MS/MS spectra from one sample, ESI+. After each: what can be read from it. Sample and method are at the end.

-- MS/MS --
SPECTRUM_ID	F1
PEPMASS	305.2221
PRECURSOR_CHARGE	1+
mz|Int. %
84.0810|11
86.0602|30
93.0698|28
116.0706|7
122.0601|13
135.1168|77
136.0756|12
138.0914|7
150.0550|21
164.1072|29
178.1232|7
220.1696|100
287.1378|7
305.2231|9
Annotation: Candidate ion formulas, none certain: C18H29N2O2+ (score 0.57, explains 81%). If right, neutral C18H28N2O2, [M+H]+. If C18H29N2O2+: fragments: 220.1696 C14H22NO+, 178.1232 C11H16NO+, 164.1072 C10H14NO+, 150.0550 C8H8NO2+, 138.0914 C8H12NO+, 136.0756 C8H10NO+, 135.1168 C10H15+, 122.0601 C7H8NO+, 116.0706 C5H10NO2+, 93.0698 C7H9+, 86.0602 C4H8NO+, 84.0810 C5H10N+. RT = 2.2 min

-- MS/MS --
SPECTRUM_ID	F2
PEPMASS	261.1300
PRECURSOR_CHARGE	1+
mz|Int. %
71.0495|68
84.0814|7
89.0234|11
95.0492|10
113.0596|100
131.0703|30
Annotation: Fragments with one fitting formula: 95.0492 C6H7O+, 71.0495 C4H7O+. RT = 2.1 min

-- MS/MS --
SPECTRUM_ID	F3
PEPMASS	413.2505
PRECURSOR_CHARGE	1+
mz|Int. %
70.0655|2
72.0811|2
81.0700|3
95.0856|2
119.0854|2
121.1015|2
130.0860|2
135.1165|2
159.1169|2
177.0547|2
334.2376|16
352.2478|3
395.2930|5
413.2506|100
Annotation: Fragments with one fitting formula: 159.1169 C12H15+, 135.1165 C10H15+, 130.0860 C6H12NO2+, 121.1015 C9H13+, 119.0854 C9H11+, 95.0856 C7H11+, 81.0700 C6H9+, 72.0811 C4H10N+, 70.0655 C4H8N+. RT = 3.9 min

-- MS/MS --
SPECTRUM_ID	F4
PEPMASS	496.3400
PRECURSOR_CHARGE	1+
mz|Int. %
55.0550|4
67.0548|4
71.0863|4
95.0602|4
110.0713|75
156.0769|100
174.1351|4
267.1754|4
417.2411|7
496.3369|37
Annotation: Fragments with one fitting formula: 156.0769 C6H10N3O2+, 110.0713 C5H8N3+. Commonly read as 110.0713 (histidine immonium), though other structures fit. RT = 4.3 min

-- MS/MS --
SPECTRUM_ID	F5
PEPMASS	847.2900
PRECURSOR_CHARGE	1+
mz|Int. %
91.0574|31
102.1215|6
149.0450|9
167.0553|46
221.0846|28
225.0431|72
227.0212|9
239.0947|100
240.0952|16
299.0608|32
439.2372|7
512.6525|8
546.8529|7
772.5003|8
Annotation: Likely siloxane background ion. (p = 0.95). RT = 10.6 min

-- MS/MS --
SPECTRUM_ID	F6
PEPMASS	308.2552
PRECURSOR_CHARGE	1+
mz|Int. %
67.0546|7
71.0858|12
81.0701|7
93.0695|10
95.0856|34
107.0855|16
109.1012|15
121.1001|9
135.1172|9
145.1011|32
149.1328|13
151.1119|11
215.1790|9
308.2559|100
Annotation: Tentatively Pentadecanoyl Ethanolamide, CCCCCCCCCCCCCCC(=O)NCCO or a related isomer (C17H35NO2, [M+Na]+). This ion alone may not settle the call. (p = 0.59). RT = 6.7 min.
Fragment ions: 308.2559 C17H35NNaO2+ (precursor); 151.1119 C10H15O+; 149.1328 C11H17+; 135.1172 C10H15+; 109.1012 C8H13+; 107.0855 C8H11+; 95.0856 C7H11+; 93.0695 C7H9+; 81.0701 C6H9+; 71.0858 C5H11+; 67.0546 C5H7+

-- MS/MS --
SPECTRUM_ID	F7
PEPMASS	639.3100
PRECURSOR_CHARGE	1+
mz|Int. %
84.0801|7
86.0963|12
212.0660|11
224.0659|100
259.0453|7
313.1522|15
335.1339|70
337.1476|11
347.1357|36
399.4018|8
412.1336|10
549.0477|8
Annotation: Fragments with one fitting formula: 86.0963 C5H12N+, 84.0801 C5H10N+. RT = 5.2 min

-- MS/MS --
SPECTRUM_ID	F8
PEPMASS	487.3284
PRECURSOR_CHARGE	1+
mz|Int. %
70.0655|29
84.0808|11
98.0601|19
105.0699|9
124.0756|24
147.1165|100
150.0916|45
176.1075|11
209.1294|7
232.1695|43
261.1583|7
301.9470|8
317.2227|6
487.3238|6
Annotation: Tentative composition C27H43N4O4+. (p = 0.53). RT = 2.9 min.
Fragment ions: 487.3238 C27H43N4O4+ (precursor); 317.2227 C19H29N2O2+; 232.1695 C15H22NO+; 176.1075 C11H14NO+; 150.0916 C9H12NO+; 147.1165 C11H15+; 124.0756 C7H10NO+; 105.0699 C8H9+; 98.0601 C5H8NO+; 84.0808 C5H10N+; 70.0655 C4H8N+

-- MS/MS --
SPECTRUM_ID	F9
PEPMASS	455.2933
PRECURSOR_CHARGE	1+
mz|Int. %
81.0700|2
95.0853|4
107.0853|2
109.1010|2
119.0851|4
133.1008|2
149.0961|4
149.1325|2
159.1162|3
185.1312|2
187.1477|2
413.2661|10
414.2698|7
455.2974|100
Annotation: Fragments with one fitting formula: 159.1162 C12H15+, 149.1325 C11H17+, 149.0961 C10H13O+, 133.1008 C10H13+, 119.0851 C9H11+, 109.1010 C8H13+, 107.0853 C8H11+, 95.0853 C7H11+, 81.0700 C6H9+. RT = 5.2 min

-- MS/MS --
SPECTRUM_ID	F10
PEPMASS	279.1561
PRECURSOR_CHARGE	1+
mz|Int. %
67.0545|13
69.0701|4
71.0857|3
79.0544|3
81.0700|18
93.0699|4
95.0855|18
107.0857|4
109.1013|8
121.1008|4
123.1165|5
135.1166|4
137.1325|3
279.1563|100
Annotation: Tentative composition C14H24NaO4+. (p = 0.59). RT = 5.4 min.
Fragment ions: 279.1563 C14H24NaO4+ (precursor); 137.1325 C10H17+; 135.1166 C10H15+; 123.1165 C9H15+; 121.1008 C9H13+; 109.1013 C8H13+; 107.0857 C8H11+; 95.0855 C7H11+; 93.0699 C7H9+; 81.0700 C6H9+; 79.0544 C6H7+; 71.0857 C5H11+; 69.0701 C5H9+; 67.0545 C5H7+

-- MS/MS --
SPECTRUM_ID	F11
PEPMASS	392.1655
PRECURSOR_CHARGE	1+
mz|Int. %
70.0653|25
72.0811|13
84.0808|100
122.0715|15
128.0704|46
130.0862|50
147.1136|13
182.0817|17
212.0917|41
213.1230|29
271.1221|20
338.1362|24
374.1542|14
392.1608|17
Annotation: Candidate ion formulas, none certain: C15H26N3O9+ (score 0.89, explains 85%). If right, neutral C15H25N3O9, [M+H]+. If C15H26N3O9+: main product ions: 374.1542 C15H24N3O8+, 213.1230 C10H17N2O3+, 212.0917 C10H14NO4+, 182.0817 C9H12NO3+, 147.1136 C6H15N2O2+, 130.0862 C6H12NO2+, 128.0704 C6H10NO2+, 122.0715 C6H8N3+, 84.0808 C5H10N+, 72.0811 C4H10N+, 70.0653 C4H8N+. Neutral losses: H2O to 374.1542. RT = 0.3 min

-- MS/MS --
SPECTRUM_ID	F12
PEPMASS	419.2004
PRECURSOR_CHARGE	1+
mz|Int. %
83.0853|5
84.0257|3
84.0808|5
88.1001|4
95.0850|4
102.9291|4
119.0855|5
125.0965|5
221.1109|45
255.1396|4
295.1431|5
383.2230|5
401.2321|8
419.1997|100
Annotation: Neutral losses: HCl to 383.2230. Fragments with one fitting formula: 125.0965 C8H13O+, 119.0855 C9H11+, 95.0850 C7H11+, 84.0808 C5H10N+, 83.0853 C6H11+. RT = 3.8 min

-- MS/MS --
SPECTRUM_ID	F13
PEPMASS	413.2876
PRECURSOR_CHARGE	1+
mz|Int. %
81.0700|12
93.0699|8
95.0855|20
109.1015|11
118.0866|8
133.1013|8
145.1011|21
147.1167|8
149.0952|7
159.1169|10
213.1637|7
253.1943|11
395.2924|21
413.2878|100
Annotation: Fragments with one fitting formula: 159.1169 C12H15+, 147.1167 C11H15+, 145.1011 C11H13+, 133.1013 C10H13+, 118.0866 C5H12NO2+, 109.1015 C8H13+, 95.0855 C7H11+, 93.0699 C7H9+, 81.0700 C6H9+. RT = 4.7 min

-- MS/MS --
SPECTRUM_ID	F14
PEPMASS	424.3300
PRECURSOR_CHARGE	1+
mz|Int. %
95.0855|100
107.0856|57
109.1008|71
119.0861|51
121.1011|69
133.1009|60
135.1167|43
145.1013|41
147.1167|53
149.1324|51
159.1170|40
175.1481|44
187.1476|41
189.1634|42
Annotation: Fragments with one fitting formula: 159.1170 C12H15+, 149.1324 C11H17+, 147.1167 C11H15+, 145.1013 C11H13+, 135.1167 C10H15+, 133.1009 C10H13+, 121.1011 C9H13+, 119.0861 C9H11+, 109.1008 C8H13+, 107.0856 C8H11+, 95.0855 C7H11+. RT = 7.3 min

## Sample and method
Species: Mus musculus
Instrument: Q Exactive
Study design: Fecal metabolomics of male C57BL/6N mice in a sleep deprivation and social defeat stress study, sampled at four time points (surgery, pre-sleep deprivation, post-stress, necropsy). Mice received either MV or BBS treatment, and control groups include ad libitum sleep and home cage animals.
Run details: strain: C57BL/6N; sleep: ad libitum; time: surgery; treatment: BBS (control); material: stool; latitude and longitude as deposited: 42.06 N, 87.67 W; extract: methanol-water (1:1); method: C18 reverse phase, positive mode, Q Exactive
Title: ONR Primary - Stool
Keywords: sleep, GNPS, ONR, Stool, Metabolomics
